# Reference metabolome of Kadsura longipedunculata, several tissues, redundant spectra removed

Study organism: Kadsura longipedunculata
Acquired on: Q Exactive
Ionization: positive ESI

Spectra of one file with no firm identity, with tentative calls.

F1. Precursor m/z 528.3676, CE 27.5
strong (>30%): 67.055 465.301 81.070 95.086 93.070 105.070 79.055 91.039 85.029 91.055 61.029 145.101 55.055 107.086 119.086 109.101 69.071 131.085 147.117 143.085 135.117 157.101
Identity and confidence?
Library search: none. No confident formula. Small ions: 147.117 C11H15+, 145.101 C11H13+, 143.085 C11H11+, 135.117 C10H15+, 131.085 C10H11+, 119.086 C9H11+, 109.101 C8H13+, 107.086 C8H11+, 105.070 C8H9+, 95.086 C7H11+, 93.070 C7H9+, 91.055 C7H7+, 91.039 C3H7O3+, 85.029 C4H5O2+, 81.070 C6H9+, 79.055 C6H7+. Often a marker: 91.055 (benzyl or tropylium); isomers are possible.

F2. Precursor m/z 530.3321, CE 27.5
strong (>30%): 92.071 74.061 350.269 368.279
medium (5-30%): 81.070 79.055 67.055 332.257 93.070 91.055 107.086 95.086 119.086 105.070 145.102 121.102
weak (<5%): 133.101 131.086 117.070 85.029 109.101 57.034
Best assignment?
Best ion formula, uncertain: C27H48NO9+.
Annotated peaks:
- 368.279 C21H38NO4+
- 350.269 C21H36NO3+
- 145.102 C11H13+
- 133.101 C10H13+
- 131.086 C10H11+
- 121.102 C9H13+
- 119.086 C9H11+
- 117.070 C9H9+
- 109.101 C8H13+
- 107.086 C8H11+
- 105.070 C8H9+
- 95.086 C7H11+
- 93.070 C7H9+
- 92.071 C3H10NO2+
- 91.055 C7H7+
- 85.029 C4H5O2+
- 81.070 C6H9+
- 79.055 C6H7+
- 74.061 C3H8NO+
- 67.055 C5H7+

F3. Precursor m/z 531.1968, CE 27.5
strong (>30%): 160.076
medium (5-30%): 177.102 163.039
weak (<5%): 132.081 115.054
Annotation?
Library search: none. Tentative formulas, best first: C26H31N2O10+ 0.60. Under C26H31N2O10+: peaks explained: 177.102 C10H13N2O+, 163.039 C9H7O3+, 160.076 C10H10NO+, 132.081 C9H10N+.

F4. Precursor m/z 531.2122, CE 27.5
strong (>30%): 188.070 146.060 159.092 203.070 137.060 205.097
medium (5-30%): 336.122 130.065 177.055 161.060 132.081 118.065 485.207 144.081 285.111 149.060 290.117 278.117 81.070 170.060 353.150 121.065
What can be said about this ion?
Likely formula C30H30N2O7 ([M+H]+, ion C30H31N2O7+).
Annotated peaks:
- 485.207 C29H29N2O5+ (loss of CH2O2)
- 353.150 C20H21N2O4+
- 336.122 C20H18NO4+
- 290.117 C19H16NO2+
- 285.111 C17H17O4+
- 278.117 C18H16NO2+
- 205.097 C11H13N2O2+
- 203.070 C12H11O3+
- 188.070 C11H10NO2+
- 177.055 C10H9O3+
- 170.060 C11H8NO+
- 161.060 C10H9O2+
- 159.092 C10H11N2+
- 149.060 C9H9O2+
- 146.060 C9H8NO+
- 144.081 C10H10N+
- 137.060 C8H9O2+
- 132.081 C9H10N+
- 130.065 C9H8N+
- 121.065 C8H9O+
- 118.065 C8H8N+
- 81.070 C6H9+

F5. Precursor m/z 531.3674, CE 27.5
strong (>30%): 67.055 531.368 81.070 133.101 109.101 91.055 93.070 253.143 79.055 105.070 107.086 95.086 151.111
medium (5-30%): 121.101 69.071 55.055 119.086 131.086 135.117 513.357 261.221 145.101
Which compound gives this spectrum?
Likely formula C32H50O6 ([M+H]+, ion C32H51O6+).
Annotated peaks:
- 531.368 C32H51O6+ precursor
- 513.357 C32H49O5+ (loss of H2O)
- 261.221 C18H29O+
- 253.143 C14H21O4+
- 151.111 C10H15O+
- 145.101 C11H13+
- 135.117 C10H15+
- 133.101 C10H13+
- 131.086 C10H11+
- 121.101 C9H13+
- 119.086 C9H11+
- 109.101 C8H13+
- 107.086 C8H11+
- 105.070 C8H9+
- 95.086 C7H11+
- 93.070 C7H9+
- 91.055 C7H7+
- 81.070 C6H9+
- 79.055 C6H7+
- 69.071 C5H9+
- 67.055 C5H7+
- 55.055 C4H7+

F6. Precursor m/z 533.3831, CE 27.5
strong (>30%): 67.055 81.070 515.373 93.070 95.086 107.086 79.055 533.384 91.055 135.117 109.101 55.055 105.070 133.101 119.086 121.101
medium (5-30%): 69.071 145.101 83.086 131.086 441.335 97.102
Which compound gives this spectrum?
Likely formula C32H52O6 ([M+H]+, ion C32H53O6+).
Annotated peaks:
- 533.384 C32H53O6+ precursor
- 515.373 C32H51O5+ (loss of H2O)
- 441.335 C29H45O3+ (loss of C3H8O3)
- 145.101 C11H13+
- 135.117 C10H15+
- 133.101 C10H13+
- 131.086 C10H11+
- 121.101 C9H13+
- 119.086 C9H11+
- 109.101 C8H13+
- 107.086 C8H11+
- 105.070 C8H9+
- 97.102 C7H13+
- 95.086 C7H11+
- 93.070 C7H9+
- 91.055 C7H7+
- 83.086 C6H11+
- 81.070 C6H9+
- 79.055 C6H7+
- 69.071 C5H9+
- 67.055 C5H7+
- 55.055 C4H7+

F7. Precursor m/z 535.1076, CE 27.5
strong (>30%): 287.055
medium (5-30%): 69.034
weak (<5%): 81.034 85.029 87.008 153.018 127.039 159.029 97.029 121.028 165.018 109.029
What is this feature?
[M+H]+ of C24H22O14; probably UNII-Y21Y84KXUM, O=C(O)CC(=O)OCC1OC(Oc2c(-c3ccc(O)cc3)oc3cc(O)cc(O)c3c2=O)C(O)C(O)C1O or a near isomer. Class: Flavonoids.
Chance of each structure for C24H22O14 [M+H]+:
- 0.75 UNII-Y21Y84KXUM, O=C(O)CC(=O)OCC1OC(Oc2c(-c3ccc(O)cc3)oc3cc(O)cc(O)c3c2=O)C(O)C(O)C1O
- 0.25 not listed
Annotated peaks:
- 287.055 C15H11O6+
- 153.018 C7H5O4+
- 87.008 C3H3O3+
- 85.029 C4H5O2+
- 81.034 C5H5O+
- 69.034 C4H5O+

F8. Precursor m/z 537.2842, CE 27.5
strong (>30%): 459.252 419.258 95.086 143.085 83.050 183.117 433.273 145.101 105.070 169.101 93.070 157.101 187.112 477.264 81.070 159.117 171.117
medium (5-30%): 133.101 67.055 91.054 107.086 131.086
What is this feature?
Likely formula C32H40O7 ([M+H]+, ion C32H41O7+).
Annotated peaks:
- 477.264 C30H37O5+ (loss of C2H4O2)
- 459.252 C30H35O4+ (loss of C2H6O3)
- 433.273 C29H37O3+
- 419.258 C28H35O3+
- 187.112 C13H15O+
- 183.117 C14H15+
- 171.117 C13H15+
- 169.101 C13H13+
- 159.117 C12H15+
- 157.101 C12H13+
- 145.101 C11H13+
- 143.085 C11H11+
- 133.101 C10H13+
- 131.086 C10H11+
- 107.086 C8H11+
- 105.070 C8H9+
- 95.086 C7H11+
- 93.070 C7H9+
- 91.054 C7H7+
- 83.050 C5H7O+
- 81.070 C6H9+
- 67.055 C5H7+

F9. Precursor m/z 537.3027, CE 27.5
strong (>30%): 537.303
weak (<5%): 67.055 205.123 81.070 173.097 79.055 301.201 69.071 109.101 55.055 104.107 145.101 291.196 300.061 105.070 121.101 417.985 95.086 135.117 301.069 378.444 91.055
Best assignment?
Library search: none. No confident formula. Small ions: 135.117 C10H15+, 121.101 C9H13+, 109.101 C8H13+, 105.070 C8H9+, 104.107 C5H14NO+, 95.086 C7H11+, 91.055 C7H7+, 81.070 C6H9+, 79.055 C6H7+, 67.055 C5H7+. Often a marker: 104.107 (choline), 91.055 (benzyl or tropylium); isomers are possible.

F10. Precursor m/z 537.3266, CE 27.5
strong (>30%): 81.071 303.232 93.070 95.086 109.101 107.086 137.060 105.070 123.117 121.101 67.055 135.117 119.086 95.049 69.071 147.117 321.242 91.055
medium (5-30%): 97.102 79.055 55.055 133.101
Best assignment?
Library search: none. No confident formula. Small ions: 147.117 C11H15+, 135.117 C10H15+, 133.101 C10H13+, 123.117 C9H15+, 121.101 C9H13+, 119.086 C9H11+, 109.101 C8H13+, 107.086 C8H11+, 105.070 C8H9+, 97.102 C7H13+, 95.086 C7H11+, 95.049 C6H7O+, 93.070 C7H9+, 91.055 C7H7+, 79.055 C6H7+. Often a marker: 91.055 (benzyl or tropylium); isomers are possible.

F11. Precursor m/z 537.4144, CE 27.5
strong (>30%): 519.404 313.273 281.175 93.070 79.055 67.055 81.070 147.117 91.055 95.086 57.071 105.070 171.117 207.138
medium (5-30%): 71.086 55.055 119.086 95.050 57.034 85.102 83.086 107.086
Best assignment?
Best ion formula, uncertain: C32H57O6+.
Annotated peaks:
- 519.404 C32H55O5+ (loss of H2O)
- 313.273 C19H37O3+
- 281.175 C16H25O4+
- 207.138 C13H19O2+
- 171.117 C13H15+
- 147.117 C11H15+
- 119.086 C9H11+
- 107.086 C8H11+
- 105.070 C8H9+
- 95.086 C7H11+
- 95.050 C6H7O+
- 93.070 C7H9+
- 91.055 C7H7+
- 85.102 C6H13+
- 83.086 C6H11+
- 81.070 C6H9+
- 79.055 C6H7+
- 71.086 C5H11+
- 67.055 C5H7+
- 57.071 C4H9+
- 57.034 C3H5O+
- 55.055 C4H7+

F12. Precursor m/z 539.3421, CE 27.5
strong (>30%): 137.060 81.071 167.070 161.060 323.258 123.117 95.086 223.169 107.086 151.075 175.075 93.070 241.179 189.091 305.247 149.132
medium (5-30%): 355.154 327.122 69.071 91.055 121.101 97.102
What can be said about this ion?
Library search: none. No confident formula. Small ions: 149.132 C11H17+, 123.117 C9H15+, 121.101 C9H13+, 107.086 C8H11+, 97.102 C7H13+, 95.086 C7H11+, 93.070 C7H9+, 91.055 C7H7+. Often a marker: 91.055 (benzyl or tropylium); isomers are possible.

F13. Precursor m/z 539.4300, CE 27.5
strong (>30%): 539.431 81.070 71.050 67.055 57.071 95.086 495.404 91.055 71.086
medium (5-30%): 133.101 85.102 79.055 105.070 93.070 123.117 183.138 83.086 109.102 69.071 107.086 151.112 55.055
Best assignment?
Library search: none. No confident formula. Small ions: 151.112 C10H15O+, 133.101 C10H13+, 123.117 C9H15+, 109.102 C8H13+, 107.086 C8H11+, 105.070 C8H9+, 95.086 C7H11+, 93.070 C7H9+, 91.055 C7H7+, 85.102 C6H13+, 79.055 C6H7+. Often a marker: 91.055 (benzyl or tropylium); isomers are possible.

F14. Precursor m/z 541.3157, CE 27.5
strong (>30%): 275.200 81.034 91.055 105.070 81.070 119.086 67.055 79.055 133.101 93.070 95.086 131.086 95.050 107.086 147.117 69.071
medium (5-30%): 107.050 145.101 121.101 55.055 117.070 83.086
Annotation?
Best ion formula, uncertain: C32H45O7+.
Annotated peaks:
- 275.200 C18H27O2+
- 147.117 C11H15+
- 145.101 C11H13+
- 133.101 C10H13+
- 131.086 C10H11+
- 121.101 C9H13+
- 119.086 C9H11+
- 117.070 C9H9+
- 107.086 C8H11+
- 107.050 C7H7O+
- 105.070 C8H9+
- 95.086 C7H11+
- 95.050 C6H7O+
- 93.070 C7H9+
- 91.055 C7H7+
- 83.086 C6H11+
- 81.070 C6H9+
- 81.034 C5H5O+
- 79.055 C6H7+
- 69.071 C5H9+
- 67.055 C5H7+
- 55.055 C4H7+

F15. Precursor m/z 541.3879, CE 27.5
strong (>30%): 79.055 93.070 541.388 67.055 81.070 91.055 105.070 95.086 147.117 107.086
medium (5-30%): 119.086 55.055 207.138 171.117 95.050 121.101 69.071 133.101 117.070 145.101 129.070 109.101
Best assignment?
Best ion formula, uncertain: C34H53O5+.
Annotated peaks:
- 541.388 C34H53O5+ precursor
- 207.138 C13H19O2+
- 171.117 C13H15+
- 147.117 C11H15+
- 145.101 C11H13+
- 133.101 C10H13+
- 129.070 C10H9+
- 121.101 C9H13+
- 119.086 C9H11+
- 117.070 C9H9+
- 109.101 C8H13+
- 107.086 C8H11+
- 105.070 C8H9+
- 95.086 C7H11+
- 95.050 C6H7O+
- 93.070 C7H9+
- 91.055 C7H7+
- 81.070 C6H9+
- 79.055 C6H7+
- 69.071 C5H9+
- 67.055 C5H7+
- 55.055 C4H7+

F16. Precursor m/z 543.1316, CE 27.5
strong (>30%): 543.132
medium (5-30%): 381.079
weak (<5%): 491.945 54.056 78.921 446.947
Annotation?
Best ion formula, uncertain: C21H28NaO15+.
Annotated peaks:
- 543.132 C21H28NaO15+ precursor
- 381.079 C15H18NaO10+

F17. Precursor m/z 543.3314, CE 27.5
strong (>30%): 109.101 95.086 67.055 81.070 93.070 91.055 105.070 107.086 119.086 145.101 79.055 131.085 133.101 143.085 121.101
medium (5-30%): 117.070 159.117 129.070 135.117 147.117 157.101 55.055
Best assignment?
Best ion formula, uncertain: C32H47O7+.
Annotated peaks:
- 159.117 C12H15+
- 157.101 C12H13+
- 147.117 C11H15+
- 145.101 C11H13+
- 143.085 C11H11+
- 135.117 C10H15+
- 133.101 C10H13+
- 131.085 C10H11+
- 129.070 C10H9+
- 121.101 C9H13+
- 119.086 C9H11+
- 117.070 C9H9+
- 109.101 C8H13+
- 107.086 C8H11+
- 105.070 C8H9+
- 95.086 C7H11+
- 93.070 C7H9+
- 91.055 C7H7+
- 81.070 C6H9+
- 79.055 C6H7+
- 67.055 C5H7+
- 55.055 C4H7+

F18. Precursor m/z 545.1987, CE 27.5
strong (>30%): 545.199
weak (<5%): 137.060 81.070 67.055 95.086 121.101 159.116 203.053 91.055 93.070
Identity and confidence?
Best ion formula, uncertain: C26H34NaO11+.
Annotated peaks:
- 545.199 C26H34NaO11+ precursor
- 203.053 C6H12NaO6+
- 159.116 C12H15+
- 137.060 C8H9O2+
- 121.101 C9H13+
- 95.086 C7H11+
- 93.070 C7H9+
- 91.055 C7H7+
- 81.070 C6H9+
- 67.055 C5H7+

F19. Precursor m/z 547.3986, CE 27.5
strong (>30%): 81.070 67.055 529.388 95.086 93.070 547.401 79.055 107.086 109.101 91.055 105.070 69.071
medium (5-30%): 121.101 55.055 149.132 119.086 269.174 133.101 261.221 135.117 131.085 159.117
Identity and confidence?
Best ion formula, uncertain: C33H55O6+.
Annotated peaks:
- 547.401 C33H55O6+ precursor
- 529.388 C33H53O5+ (loss of H2O)
- 269.174 C15H25O4+
- 261.221 C18H29O+
- 159.117 C12H15+
- 149.132 C11H17+
- 135.117 C10H15+
- 133.101 C10H13+
- 131.085 C10H11+
- 121.101 C9H13+
- 119.086 C9H11+
- 109.101 C8H13+
- 107.086 C8H11+
- 105.070 C8H9+
- 95.086 C7H11+
- 93.070 C7H9+
- 91.055 C7H7+
- 81.070 C6H9+
- 79.055 C6H7+
- 69.071 C5H9+
- 67.055 C5H7+
- 55.055 C4H7+

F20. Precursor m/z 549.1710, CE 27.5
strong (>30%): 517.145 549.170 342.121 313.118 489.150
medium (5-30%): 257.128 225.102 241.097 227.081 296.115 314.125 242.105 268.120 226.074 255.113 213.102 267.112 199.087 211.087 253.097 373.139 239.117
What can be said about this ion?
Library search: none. Tentative formulas, best first: C25H29N2O12+ 0.55. Under C25H29N2O12+: assigned ions: 517.145 C24H25N2O11+, 489.150 C23H25N2O10+, 373.139 C19H21N2O6+, 313.118 C17H17N2O4+, 267.112 C16H15N2O2+, 257.128 C15H17N2O2+, 255.113 C15H15N2O2+, 253.097 C15H13N2O2+, 241.097 C14H13N2O2+, 239.117 C15H15N2O+, 227.081 C13H11N2O2+, 225.102 C14H13N2O+, 213.102 C13H13N2O+, 211.087 C13H11N2O+, 199.087 C12H11N2O+. Neutral losses: CH4O to 517.145, C2H4O2 to 489.150.

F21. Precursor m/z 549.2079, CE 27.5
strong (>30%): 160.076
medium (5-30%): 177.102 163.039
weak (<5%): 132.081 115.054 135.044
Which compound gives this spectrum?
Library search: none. Tentative formulas, best first: C26H33N2O11+ 0.44.

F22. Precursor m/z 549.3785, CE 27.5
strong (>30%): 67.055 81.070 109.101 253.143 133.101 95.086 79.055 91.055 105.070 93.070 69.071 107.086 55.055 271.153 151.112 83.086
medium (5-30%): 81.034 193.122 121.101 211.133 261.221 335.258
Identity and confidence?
Best ion formula, uncertain: C32H53O7+.
Annotated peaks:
- 335.258 C21H35O3+
- 271.153 C14H23O5+
- 261.221 C18H29O+
- 253.143 C14H21O4+
- 211.133 C12H19O3+
- 193.122 C12H17O2+
- 151.112 C10H15O+
- 133.101 C10H13+
- 121.101 C9H13+
- 109.101 C8H13+
- 107.086 C8H11+
- 105.070 C8H9+
- 95.086 C7H11+
- 93.070 C7H9+
- 91.055 C7H7+
- 83.086 C6H11+
- 81.070 C6H9+
- 81.034 C5H5O+
- 79.055 C6H7+
- 69.071 C5H9+
- 67.055 C5H7+
- 55.055 C4H7+
